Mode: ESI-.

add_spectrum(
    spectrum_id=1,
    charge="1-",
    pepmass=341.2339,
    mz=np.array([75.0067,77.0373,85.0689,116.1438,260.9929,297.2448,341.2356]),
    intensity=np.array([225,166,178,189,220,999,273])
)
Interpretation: Tentative composition C19H33O5-. The spectrum may be mixed. RT 1298 s. Collision energy 25.

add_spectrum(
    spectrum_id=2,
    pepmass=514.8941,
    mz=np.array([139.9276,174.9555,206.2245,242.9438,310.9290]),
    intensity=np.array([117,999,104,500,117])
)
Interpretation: Likely inorganic or metal-containing ion. (p = 0.80). RT 1299 s. Collision energy 25.

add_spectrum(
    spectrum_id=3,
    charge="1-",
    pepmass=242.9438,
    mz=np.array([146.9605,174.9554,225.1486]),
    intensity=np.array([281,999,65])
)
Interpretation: Likely inorganic or metal-containing ion. This scan alone may not settle the call. (p = 0.78) The spectrum may be mixed. RT 1299 s. Collision energy 25.

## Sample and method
Organism or sample type: Homo sapiens
Mass spectrometer: Thermo Q Exactive Orbitrap
Medium: DMEM with 10% fetal bovine serum
Material: renal cancer cells
Method: negative ion mode
Genotype: STBD1 knockdown (shSTBD1)
Strain: RCC4
Extract: methanol-chloroform lipid extraction
Title: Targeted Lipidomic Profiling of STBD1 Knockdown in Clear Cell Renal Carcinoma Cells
